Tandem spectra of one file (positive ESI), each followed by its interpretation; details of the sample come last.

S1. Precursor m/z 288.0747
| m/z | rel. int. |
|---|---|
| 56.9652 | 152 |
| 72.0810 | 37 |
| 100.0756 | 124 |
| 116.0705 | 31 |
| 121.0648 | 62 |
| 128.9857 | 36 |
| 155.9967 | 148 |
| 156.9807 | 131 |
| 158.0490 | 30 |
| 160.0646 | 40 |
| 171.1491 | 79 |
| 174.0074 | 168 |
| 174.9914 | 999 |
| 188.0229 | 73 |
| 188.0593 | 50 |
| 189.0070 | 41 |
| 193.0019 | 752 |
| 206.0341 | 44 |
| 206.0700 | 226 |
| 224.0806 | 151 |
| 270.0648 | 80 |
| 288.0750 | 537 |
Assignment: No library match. Candidate ion formulas, none certain: C8H20NO6P2+ (score 0.72, explains 88%). If right, neutral C8H19NO6P2, [M+H]+. Assuming C8H20NO6P2+: assigned ions: 270.0648 C8H18NO5P2+, 206.0700 C4H18NO4P2+, 206.0341 C3H14NO5P2+, 193.0019 C2H11O6P2+, 189.0070 C3H11O5P2+, 188.0593 C4H16NO3P2+, 188.0229 C3H12NO4P2+, 174.9914 C2H9O5P2+, 174.0074 C2H10NO4P2+, 156.9807 C2H7O4P2+, 155.9967 C2H8NO3P2+, 121.0648 C8H9O+, 100.0756 C5H10NO+. Eluted at 0.4 min.

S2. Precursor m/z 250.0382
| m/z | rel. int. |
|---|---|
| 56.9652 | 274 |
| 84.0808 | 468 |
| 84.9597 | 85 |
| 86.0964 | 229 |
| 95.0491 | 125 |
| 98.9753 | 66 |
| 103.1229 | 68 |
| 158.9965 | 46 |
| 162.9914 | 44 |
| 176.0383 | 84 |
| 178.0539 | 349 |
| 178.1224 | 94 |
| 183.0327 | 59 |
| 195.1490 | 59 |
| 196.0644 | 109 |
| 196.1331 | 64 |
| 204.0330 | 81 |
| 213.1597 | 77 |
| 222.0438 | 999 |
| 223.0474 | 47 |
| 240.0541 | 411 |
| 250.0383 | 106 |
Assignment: Reads as calcium adduct ion (CaC10H12NO4+). This scan alone may not settle the call. Eluted at 0.5 min.

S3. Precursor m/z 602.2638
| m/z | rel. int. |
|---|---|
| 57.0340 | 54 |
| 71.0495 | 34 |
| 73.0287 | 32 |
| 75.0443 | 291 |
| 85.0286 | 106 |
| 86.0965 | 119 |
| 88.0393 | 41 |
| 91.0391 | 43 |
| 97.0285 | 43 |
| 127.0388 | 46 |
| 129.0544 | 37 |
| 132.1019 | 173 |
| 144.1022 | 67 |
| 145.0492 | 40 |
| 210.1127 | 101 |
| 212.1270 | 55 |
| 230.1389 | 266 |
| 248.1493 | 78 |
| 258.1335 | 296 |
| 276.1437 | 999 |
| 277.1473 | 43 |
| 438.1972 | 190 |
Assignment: Likely formula C24H43NO16 ([M+H]+, ion C24H44NO16+). Eluted at 0.5 min.
Peak formulas, by exact mass: 438.1972 = C18H32NO11+; 276.1437 = C12H22NO6+; 258.1335 = C12H20NO5+; 248.1493 = C11H22NO5+; 230.1389 = C11H20NO4+; 212.1270 = C11H18NO3+; 210.1127 = C11H16NO3+; 145.0492 = C6H9O4+; 144.1022 = C7H14NO2+; 132.1019 = C6H14NO2+; 127.0388 = C6H7O3+; 97.0285 = C5H5O2+; 91.0391 = C3H7O3+; 88.0393 = C3H6NO2+; 86.0965 = C5H12N+; 85.0286 = C4H5O2+; 75.0443 = C3H7O2+; 57.0340 = C3H5O+

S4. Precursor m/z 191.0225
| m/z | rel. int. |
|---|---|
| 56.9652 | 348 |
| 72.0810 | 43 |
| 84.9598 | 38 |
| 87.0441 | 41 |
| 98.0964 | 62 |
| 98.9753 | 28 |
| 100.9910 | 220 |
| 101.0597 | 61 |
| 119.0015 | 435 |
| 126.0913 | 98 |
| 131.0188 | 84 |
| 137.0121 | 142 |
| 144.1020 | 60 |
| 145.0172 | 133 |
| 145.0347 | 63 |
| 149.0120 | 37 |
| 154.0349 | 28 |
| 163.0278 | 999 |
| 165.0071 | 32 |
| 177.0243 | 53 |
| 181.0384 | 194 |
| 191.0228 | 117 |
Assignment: Reads as calcium adduct ion (CaC5H11O5+). Eluted at 0.4 min.

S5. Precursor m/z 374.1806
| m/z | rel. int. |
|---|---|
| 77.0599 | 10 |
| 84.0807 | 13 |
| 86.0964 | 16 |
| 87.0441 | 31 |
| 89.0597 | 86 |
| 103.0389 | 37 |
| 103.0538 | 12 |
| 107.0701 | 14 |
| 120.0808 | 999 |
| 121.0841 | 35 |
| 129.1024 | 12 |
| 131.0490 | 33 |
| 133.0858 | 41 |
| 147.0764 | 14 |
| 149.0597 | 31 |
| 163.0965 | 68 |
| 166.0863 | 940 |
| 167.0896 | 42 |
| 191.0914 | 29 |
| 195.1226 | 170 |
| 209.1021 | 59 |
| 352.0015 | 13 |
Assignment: Tentative composition C17H28NO8+. Another ion of the same compound would help confirm this. Eluted at 0.5 min.
Peak formulas, by exact mass: 209.1021 = C8H17O6+; 195.1226 = C8H19O5+; 166.0863 = C9H12NO2+; 163.0965 = C7H15O4+; 120.0808 = C8H10N+; 89.0597 = C4H9O2+

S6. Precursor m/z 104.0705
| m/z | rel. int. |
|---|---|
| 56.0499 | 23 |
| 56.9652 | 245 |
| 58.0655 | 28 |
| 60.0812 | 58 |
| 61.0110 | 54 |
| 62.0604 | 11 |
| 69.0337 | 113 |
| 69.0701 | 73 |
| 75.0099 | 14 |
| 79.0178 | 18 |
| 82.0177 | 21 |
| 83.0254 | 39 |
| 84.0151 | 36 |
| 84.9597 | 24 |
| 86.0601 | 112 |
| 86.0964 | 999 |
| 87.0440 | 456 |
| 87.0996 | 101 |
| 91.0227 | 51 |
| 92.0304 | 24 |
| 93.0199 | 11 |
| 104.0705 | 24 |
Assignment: The ion is C4H10NO2+. This scan alone may not settle the call. Much of the strong signal is not assigned to this ion. Eluted at 0.4 min.

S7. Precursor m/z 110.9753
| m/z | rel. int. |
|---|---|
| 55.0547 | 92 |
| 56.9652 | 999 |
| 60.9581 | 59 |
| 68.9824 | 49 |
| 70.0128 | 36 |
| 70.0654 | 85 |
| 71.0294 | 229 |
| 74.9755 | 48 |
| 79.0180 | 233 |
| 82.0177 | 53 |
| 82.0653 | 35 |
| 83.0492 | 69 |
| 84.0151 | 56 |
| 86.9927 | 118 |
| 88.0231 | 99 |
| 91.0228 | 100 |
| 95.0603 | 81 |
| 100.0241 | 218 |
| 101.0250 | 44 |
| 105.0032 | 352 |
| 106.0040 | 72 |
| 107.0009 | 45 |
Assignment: Reads as calcium adduct ion (CaC3H3O2+). Eluted at 0.4 min.

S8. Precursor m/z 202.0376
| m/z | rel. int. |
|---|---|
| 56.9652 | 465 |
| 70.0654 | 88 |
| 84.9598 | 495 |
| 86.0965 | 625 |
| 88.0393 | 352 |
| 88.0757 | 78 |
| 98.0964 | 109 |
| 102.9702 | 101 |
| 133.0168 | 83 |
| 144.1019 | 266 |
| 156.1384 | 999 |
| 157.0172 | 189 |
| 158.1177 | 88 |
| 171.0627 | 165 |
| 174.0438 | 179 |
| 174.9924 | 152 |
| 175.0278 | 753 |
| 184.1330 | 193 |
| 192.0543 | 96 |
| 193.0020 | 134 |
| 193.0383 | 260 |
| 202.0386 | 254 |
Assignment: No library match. No confident formula. Neutral losses: HCN to 175.0278, CO to 174.0438, CH3NO to 157.0172. Fragments with one fitting formula: 88.0393 C3H6NO2+, 70.0654 C4H8N+. Eluted at 0.4 min.

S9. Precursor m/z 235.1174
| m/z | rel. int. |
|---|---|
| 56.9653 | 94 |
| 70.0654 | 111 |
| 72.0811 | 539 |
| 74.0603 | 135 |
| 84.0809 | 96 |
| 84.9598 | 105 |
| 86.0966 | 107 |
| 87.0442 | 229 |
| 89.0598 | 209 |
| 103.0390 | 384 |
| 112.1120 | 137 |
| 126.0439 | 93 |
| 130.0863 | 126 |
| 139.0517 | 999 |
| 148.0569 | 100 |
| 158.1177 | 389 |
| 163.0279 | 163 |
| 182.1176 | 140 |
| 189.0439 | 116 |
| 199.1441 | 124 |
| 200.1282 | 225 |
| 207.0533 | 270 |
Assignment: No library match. No confident formula. Neutral losses: C6H10O4 to 89.0598. Fragments with one fitting formula: 158.1177 C8H16NO2+, 130.0863 C6H12NO2+, 112.1120 C7H14N+, 103.0390 C4H7O3+, 89.0598 C4H9O2+, 87.0442 C4H7O2+, 86.0966 C5H12N+, 84.0809 C5H10N+, 74.0603 C3H8NO+, 72.0811 C4H10N+, 70.0654 C4H8N+. Eluted at 0.5 min.

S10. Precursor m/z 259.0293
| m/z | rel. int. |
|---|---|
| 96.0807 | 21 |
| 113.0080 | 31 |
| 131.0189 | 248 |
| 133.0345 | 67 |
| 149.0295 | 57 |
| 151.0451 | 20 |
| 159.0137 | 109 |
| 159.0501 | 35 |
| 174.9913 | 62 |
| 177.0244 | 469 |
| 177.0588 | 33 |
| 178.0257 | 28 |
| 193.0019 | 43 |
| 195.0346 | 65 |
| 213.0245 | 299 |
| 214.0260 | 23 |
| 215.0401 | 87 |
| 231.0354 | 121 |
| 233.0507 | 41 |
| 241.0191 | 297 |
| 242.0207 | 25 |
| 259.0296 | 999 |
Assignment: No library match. Candidate ion formulas, none certain: C10H12ClN2O2S+ (score 0.53, explains 58%). If right, neutral C10H11ClN2O2S, [M+H]+. Assuming C10H12ClN2O2S+: main product ions: 241.0191 C10H10ClN2OS+, 231.0354 C9H12ClN2OS+, 215.0401 C9H12ClN2S+, 213.0245 C9H10ClN2S+, 177.0244 C6H10ClN2S+, 96.0807 C6H10N+. Neutral losses: H2O to 241.0191, CO to 231.0354, CO2 to 215.0401, CH2O2 to 213.0245. Eluted at 0.4 min.

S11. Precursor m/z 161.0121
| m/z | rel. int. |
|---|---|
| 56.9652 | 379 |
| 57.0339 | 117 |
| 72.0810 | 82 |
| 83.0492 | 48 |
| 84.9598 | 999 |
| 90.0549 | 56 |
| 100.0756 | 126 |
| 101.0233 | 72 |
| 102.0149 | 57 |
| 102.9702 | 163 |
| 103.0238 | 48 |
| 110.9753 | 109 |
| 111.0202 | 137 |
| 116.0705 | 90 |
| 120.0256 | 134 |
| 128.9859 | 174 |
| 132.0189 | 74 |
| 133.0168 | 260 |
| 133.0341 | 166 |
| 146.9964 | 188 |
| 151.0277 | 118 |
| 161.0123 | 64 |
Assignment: Reads as metal adduct ion. Eluted at 0.4 min.

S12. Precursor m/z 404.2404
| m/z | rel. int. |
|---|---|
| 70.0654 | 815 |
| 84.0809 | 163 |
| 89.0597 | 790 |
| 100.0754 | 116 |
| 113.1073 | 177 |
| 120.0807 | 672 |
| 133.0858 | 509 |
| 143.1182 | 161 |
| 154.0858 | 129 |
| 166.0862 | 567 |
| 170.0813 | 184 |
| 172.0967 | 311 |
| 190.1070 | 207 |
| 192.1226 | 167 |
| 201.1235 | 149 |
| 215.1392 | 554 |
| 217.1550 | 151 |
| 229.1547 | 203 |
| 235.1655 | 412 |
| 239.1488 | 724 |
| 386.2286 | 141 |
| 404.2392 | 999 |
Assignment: Likely formula C18H33N3O7 ([M+H]+, ion C18H34N3O7+). Class: Carboxylic acids and derivatives. This scan alone may not settle the call. Eluted at 0.5 min.
Peak formulas, by exact mass: 404.2392 = C18H34N3O7+ precursor; 386.2286 = C18H32N3O6+ loss of H2O; 239.1488 = C10H23O6+; 235.1655 = C10H23N2O4+; 229.1547 = C11H21N2O3+; 217.1550 = C10H21N2O3+; 215.1392 = C10H19N2O3+; 201.1235 = C9H17N2O3+; 192.1226 = C8H18NO4+; 190.1070 = C8H16NO4+; 172.0967 = C8H14NO3+; 170.0813 = C8H12NO3+; 166.0862 = C9H12NO2+; 154.0858 = C8H12NO2+; 143.1182 = C7H15N2O+; 120.0807 = C8H10N+; 113.1073 = C6H13N2+; 100.0754 = C5H10NO+; 89.0597 = C4H9O2+; 84.0809 = C5H10N+; 70.0654 = C4H8N+

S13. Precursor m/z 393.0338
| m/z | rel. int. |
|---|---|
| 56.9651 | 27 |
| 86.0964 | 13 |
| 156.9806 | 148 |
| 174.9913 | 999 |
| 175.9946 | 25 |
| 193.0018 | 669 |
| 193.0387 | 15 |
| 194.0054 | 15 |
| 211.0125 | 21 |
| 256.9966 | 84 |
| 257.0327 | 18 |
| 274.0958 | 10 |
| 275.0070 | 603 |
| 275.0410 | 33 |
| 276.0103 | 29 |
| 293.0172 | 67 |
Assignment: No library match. Candidate ion formulas, none certain: C11H13N4O10S+ (score 0.10, explains 89%). Eluted at 0.4 min.

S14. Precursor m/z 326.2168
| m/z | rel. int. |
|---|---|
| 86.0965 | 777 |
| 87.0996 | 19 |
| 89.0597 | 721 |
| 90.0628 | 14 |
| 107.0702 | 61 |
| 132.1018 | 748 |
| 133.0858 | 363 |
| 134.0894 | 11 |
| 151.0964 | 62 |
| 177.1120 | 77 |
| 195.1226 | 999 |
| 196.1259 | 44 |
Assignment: Tentative composition C14H32NO7+. Another ion of the same compound would help confirm this. Eluted at 0.4 min.
Peak formulas, by exact mass: 195.1226 = C8H19O5+; 177.1120 = C8H17O4+; 151.0964 = C6H15O4+; 132.1018 = C6H14NO2+; 107.0702 = C4H11O3+; 89.0597 = C4H9O2+; 86.0965 = C5H12N+

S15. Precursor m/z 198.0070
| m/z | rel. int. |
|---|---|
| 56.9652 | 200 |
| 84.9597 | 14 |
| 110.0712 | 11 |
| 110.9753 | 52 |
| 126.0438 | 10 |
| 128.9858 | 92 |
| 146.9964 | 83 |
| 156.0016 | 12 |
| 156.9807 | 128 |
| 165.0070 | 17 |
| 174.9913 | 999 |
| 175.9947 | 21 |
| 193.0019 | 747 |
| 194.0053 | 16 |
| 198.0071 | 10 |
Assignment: Reads as calcium adduct ion (CaC6H8NO4+). Eluted at 0.3 min.

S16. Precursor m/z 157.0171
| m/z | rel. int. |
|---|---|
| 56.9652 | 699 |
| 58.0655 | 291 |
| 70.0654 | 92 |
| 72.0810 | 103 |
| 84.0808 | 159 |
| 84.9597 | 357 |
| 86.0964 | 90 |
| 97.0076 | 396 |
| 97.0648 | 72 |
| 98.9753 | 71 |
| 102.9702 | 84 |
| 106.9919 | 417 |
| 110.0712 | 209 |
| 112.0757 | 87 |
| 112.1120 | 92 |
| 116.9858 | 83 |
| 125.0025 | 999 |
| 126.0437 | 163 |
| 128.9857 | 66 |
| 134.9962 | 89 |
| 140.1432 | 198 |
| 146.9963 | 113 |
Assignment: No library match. No confident formula. Eluted at 0.5 min.

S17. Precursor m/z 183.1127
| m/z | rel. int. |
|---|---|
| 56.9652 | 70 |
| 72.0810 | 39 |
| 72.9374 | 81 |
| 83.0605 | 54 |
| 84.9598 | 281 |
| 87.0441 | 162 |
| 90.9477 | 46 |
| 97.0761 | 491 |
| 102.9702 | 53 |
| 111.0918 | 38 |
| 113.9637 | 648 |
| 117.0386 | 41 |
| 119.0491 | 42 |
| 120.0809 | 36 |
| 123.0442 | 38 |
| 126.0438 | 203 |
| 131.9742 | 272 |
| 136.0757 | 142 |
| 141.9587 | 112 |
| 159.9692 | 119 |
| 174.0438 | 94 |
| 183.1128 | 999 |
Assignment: The ion is C9H15N2O2+. This scan alone may not settle the call. Eluted at 0.5 min.

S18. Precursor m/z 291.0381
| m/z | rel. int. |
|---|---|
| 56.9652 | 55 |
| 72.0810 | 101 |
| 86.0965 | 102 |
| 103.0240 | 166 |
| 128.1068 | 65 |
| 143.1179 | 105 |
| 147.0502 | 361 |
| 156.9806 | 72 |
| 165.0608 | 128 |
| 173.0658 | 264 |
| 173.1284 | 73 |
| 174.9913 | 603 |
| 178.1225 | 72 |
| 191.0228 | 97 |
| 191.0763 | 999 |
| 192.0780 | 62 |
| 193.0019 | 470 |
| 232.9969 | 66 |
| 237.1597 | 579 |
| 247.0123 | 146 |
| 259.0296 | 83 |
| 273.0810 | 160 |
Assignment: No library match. No confident formula. Fragments with one fitting formula: 86.0965 C5H12N+, 72.0810 C4H10N+. Eluted at 0.4 min.

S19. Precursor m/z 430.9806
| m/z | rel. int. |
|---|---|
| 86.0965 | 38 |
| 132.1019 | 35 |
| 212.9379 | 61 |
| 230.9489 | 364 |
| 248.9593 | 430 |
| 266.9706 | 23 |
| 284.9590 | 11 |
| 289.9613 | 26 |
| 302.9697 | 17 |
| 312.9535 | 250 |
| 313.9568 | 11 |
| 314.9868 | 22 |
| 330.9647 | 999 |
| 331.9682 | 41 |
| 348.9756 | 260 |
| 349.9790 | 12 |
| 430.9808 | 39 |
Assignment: Reads as inorganic or metal-containing ion. Eluted at 0.4 min.

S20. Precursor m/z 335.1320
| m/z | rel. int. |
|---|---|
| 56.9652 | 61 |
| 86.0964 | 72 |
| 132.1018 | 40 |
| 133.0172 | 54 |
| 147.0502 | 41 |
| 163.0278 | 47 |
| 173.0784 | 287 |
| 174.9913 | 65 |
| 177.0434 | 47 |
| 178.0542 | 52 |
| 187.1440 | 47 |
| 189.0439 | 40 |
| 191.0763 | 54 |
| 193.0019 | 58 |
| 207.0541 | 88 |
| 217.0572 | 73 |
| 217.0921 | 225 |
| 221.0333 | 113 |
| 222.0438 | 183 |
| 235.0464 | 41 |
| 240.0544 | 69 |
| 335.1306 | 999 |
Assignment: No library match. No confident formula. Neutral losses: C6H10O5 to 173.0784. Fragments with one fitting formula: 132.1018 C6H14NO2+, 86.0964 C5H12N+. Eluted at 0.4 min.

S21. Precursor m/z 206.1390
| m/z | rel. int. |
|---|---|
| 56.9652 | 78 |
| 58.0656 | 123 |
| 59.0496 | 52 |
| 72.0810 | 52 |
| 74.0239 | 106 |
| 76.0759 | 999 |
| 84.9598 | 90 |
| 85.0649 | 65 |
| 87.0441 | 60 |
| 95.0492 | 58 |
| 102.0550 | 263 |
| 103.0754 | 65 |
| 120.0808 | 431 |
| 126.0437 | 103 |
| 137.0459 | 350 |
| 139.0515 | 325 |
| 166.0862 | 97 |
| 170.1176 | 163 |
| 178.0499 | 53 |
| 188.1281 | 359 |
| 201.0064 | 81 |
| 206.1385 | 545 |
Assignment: Tentatively Dexpanthenol, CC(C)(CO)C(O)C(=O)NCCCO (C9H19NO4, [M+H]+). Class: Fatty Acyls. Eluted at 0.6 min.
Chance of each structure for C9H19NO4 [M+H]+: Dexpanthenol, CC(C)(CO)C(O)C(=O)NCCCO 0.58; something else 0.42
Peak formulas, by exact mass: 206.1385 = C9H20NO4+ precursor; 188.1281 = C9H18NO3+ loss of H2O; 170.1176 = C9H16NO2+ loss of 2 H2O; 120.0808 = C8H10N+ loss of CH10O4; 103.0754 = C5H11O2+; 102.0550 = C4H8NO2+; 95.0492 = C6H7O+; 87.0441 = C4H7O2+; 85.0649 = C5H9O+; 76.0759 = C3H10NO+; 74.0239 = C2H4NO2+; 72.0810 = C4H10N+; 59.0496 = C3H7O+; 58.0656 = C3H8N+

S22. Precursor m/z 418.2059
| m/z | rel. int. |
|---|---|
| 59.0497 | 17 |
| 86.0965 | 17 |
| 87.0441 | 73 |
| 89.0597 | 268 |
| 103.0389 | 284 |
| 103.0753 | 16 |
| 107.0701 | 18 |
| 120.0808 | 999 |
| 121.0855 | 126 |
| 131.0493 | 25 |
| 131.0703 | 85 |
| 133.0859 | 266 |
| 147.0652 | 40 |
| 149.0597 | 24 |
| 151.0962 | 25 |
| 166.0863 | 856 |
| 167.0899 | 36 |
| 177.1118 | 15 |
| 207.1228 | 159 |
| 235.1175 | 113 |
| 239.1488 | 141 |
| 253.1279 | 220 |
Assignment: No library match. Candidate ion formulas, none certain: C19H32NO9+ (score 0.48, explains 97%). Fragments with one fitting formula: 131.0703 C6H11O3+, 120.0808 C8H10N+, 103.0389 C4H7O3+, 89.0597 C4H9O2+, 87.0441 C4H7O2+. Eluted at 0.5 min.

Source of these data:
Organism: Homo sapiens
MS platform: Q Exactive
Study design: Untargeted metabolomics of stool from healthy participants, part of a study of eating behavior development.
Sample: material: stool; extract: ethanol-water (9:1); clinical group: healthy; method: C18 RP-UHPLC, Q Exactive, positive mode
Dataset: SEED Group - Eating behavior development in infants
